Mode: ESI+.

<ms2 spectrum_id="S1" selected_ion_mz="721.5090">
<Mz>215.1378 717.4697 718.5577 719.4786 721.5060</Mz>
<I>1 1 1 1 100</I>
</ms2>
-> Ion formula C36H74NaO12+; adduct and structure open. This ion alone may not settle the call. Observed at 314 s.

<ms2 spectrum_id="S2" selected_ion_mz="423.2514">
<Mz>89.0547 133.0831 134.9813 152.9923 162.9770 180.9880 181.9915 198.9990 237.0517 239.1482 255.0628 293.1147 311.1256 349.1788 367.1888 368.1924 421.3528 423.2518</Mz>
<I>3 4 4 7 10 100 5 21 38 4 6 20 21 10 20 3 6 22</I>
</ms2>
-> [M+H]+ of C20H39O7P, probably dibutyl 2-dibutoxyphosphorylbutanedioate, CCCCOC(=O)CC(C(=O)OCCCC)P(=O)(OCCCC)OCCCC. Estimated probability 0.76. Observed at 296 s.
Possible structures for C20H39O7P [M+H]+ (probability): dibutyl 2-dibutoxyphosphorylbutanedioate, CCCCOC(=O)CC(C(=O)OCCCC)P(=O)(OCCCC)OCCCC 0.76; something else 0.24
Peak assignments: m/z 423.2518 C20H40O7P+ precursor; m/z 367.1888 C16H32O7P+ loss of C4H8; m/z 349.1788 C16H30O6P+ loss of C4H10O; m/z 311.1256 C12H24O7P+; m/z 293.1147 C12H22O6P+; m/z 255.0628 C8H16O7P+; m/z 237.0517 C8H14O6P+; m/z 198.9990 C4H8O7P+; m/z 180.9880 C4H6O6P+; m/z 162.9770 C4H4O5P+; m/z 152.9923 C3H6O5P+

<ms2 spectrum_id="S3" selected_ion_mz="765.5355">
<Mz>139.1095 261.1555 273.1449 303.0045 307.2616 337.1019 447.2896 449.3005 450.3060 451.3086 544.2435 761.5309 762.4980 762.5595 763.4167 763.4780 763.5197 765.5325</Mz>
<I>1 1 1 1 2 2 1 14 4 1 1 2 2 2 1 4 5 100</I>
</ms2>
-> Ion formula probably C42H79NaO8P+. This ion alone may not settle the call. Observed at 315 s.

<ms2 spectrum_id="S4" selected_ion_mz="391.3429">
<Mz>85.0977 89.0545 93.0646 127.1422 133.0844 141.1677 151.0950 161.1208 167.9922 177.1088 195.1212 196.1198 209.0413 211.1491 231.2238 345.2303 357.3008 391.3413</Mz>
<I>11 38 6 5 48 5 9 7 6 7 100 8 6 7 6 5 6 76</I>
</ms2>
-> Ion C22H47O5+, likely [M+H]+ of C22H46O5; structure open. A better scan would help confirm this. Estimated probability 0.83. Observed at 304 s.
Possible structures for C22H46O5 [M+H]+ (probability): 2-[2-[2-(2-tetradecoxyethoxy)ethoxy]ethoxy]ethanol, CCCCCCCCCCCCCCOCCOCCOCCOCCO 0.31; 2-[2-[2-(2-tetradecan-6-yloxyethoxy)ethoxy]ethoxy]ethanol, CCCCCCCCC(CCCCC)OCCOCCOCCOCCO 0.06; 2-[2-[2-(2-tetradecan-7-yloxyethoxy)ethoxy]ethoxy]ethanol, CCCCCCCC(CCCCCC)OCCOCCOCCOCCO 0.05; 2-[2-[2-(2-tetradecan-4-yloxyethoxy)ethoxy]ethoxy]ethanol, CCCCCCCCCCC(CCC)OCCOCCOCCOCCO 0.03; something else 0.55
Peak assignments: m/z 391.3413 C22H47O5+ precursor; m/z 357.3008 C21H41O4+ loss of CH6O; m/z 195.1212 C8H19O5+; m/z 151.0950 C6H15O4+

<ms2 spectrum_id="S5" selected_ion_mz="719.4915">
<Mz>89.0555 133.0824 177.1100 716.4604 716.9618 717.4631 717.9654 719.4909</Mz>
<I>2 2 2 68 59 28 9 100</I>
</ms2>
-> Ion formula probably C36H72NaO12+. Much of the strong signal is not assigned to this ion. Observed at 324 s.

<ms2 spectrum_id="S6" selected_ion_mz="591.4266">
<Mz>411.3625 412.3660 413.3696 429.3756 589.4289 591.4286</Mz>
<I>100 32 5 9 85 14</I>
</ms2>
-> Ion C35H59O7+, likely [M+H]+ of C35H58O7; structure open. Observed at 316 s.

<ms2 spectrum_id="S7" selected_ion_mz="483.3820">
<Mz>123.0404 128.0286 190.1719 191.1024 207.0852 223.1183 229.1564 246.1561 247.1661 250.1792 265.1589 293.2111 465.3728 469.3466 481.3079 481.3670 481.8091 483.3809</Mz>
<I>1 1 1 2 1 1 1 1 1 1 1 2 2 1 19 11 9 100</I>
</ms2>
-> Ion formula probably C30H52NaO3+. A better scan would help confirm this. Observed at 320 s.

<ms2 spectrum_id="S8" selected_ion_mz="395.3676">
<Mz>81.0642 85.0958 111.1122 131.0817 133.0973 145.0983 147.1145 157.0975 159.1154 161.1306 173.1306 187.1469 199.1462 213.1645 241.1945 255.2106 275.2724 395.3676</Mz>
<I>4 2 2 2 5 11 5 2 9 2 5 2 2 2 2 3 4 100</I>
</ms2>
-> Ion formula probably C29H47+. Class: Steroids and steroid derivatives. Estimated probability 0.88. Observed at 313 s.
Possible structures (probability): Ikshusterol, CCC(CCC(C)C1CCC2C3C(O)C=C4CC(O)CCC4(C)C3CCC12C)C(C)C as [M+H-2H2O]+ 0.19; Stigmast-4-ene-3,6-diol, CCC(CCC(C)C1CCC2C3CC(O)C4=CC(O)CCC4(C)C3CCC12C)C(C)C as [M+H-2H2O]+ 0.04; CCC(CCC(C)C1CCC2C3C=CC4=CC=CCC4(C)C3CCC12C)C(C)C as [M+H]+ 0.04; something else 0.73
Peak assignments: m/z 395.3676 C29H47+ precursor; m/z 275.2724 C20H35+; m/z 255.2106 C19H27+; m/z 241.1945 C18H25+; m/z 213.1645 C16H21+; m/z 199.1462 C15H19+; m/z 187.1469 C14H19+; m/z 173.1306 C13H17+; m/z 161.1306 C12H17+; m/z 159.1154 C12H15+; m/z 147.1145 C11H15+

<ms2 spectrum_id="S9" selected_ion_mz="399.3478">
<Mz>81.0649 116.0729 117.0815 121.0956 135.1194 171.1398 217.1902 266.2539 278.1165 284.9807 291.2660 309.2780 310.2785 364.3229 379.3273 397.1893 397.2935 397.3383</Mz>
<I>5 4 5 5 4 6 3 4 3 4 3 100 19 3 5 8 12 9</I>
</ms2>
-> Ion formula probably C24H47O4+. Estimated probability 0.69. Observed at 318 s.
Possible structures for C24H46O4 [M+H]+ (probability): 2-(2-ethoxyethoxy)ethyl (Z)-octadec-9-enoate, CCCCCCCCC=CCCCCCCCC(=O)OCCOCCOCC 0.38; something else 0.62
Peak assignments: m/z 309.2780 C20H37O2+ loss of C4H10O2

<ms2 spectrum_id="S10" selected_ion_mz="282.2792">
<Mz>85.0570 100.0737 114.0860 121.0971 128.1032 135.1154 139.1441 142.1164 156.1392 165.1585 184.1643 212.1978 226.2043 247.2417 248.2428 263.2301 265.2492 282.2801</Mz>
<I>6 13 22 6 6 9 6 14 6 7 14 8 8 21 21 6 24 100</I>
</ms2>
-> Likely the lipid FA 18:1 amide (C18H35NO, [M+H]+). Observed at 314 s.

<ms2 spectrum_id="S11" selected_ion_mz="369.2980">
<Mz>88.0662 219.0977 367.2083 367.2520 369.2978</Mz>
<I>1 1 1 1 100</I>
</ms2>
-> Ion formula probably C22H41O4+. A better scan would help confirm this. Observed at 303 s.

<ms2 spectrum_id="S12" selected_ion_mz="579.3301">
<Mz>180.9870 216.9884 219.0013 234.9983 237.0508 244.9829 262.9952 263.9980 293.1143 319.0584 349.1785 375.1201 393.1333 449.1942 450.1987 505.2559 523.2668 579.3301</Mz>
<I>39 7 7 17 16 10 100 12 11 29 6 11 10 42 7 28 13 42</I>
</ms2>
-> Ion formula probably C28H52O10P+. This ion alone may not settle the call. Estimated probability 0.66. Observed at 319 s.
Peak assignments: m/z 579.3301 C28H52O10P+ precursor; m/z 523.2668 C24H44O10P+ loss of C4H8; m/z 505.2559 C24H42O9P+ loss of C4H10O; m/z 449.1942 C20H34O9P+; m/z 393.1333 C16H26O9P+; m/z 349.1785 C16H30O6P+; m/z 244.9829 C8H6O7P+; m/z 237.0508 C8H14O6P+; m/z 234.9983 C7H8O7P+; m/z 216.9884 C7H6O6P+; m/z 180.9870 C4H6O6P+

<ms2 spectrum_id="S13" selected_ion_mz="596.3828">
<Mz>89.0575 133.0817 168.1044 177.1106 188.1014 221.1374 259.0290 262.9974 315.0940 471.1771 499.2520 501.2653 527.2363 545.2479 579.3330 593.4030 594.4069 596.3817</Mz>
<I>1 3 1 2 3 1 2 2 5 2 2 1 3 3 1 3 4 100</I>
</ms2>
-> Not annotated. Observed at 319 s.

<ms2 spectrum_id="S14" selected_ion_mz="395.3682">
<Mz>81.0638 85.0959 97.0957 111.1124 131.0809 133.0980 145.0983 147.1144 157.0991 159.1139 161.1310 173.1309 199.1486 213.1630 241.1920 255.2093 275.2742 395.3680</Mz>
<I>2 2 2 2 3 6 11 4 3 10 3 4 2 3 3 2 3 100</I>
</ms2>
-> Ion formula probably C29H47+. A better scan would help confirm this. Observed at 308 s.

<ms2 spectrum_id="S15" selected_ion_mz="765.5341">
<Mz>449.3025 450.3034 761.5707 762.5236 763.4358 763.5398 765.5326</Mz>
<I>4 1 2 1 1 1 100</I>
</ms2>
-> Ion formula probably C38H78NaO13+. This ion alone may not settle the call. Observed at 314 s.

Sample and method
Species: Homo sapiens
Mass spectrometer: maXis
Study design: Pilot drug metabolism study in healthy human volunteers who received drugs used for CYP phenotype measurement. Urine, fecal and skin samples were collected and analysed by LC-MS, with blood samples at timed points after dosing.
Material: skin
Clinical group: healthy
Data set: DrugMetabolism
Keywords: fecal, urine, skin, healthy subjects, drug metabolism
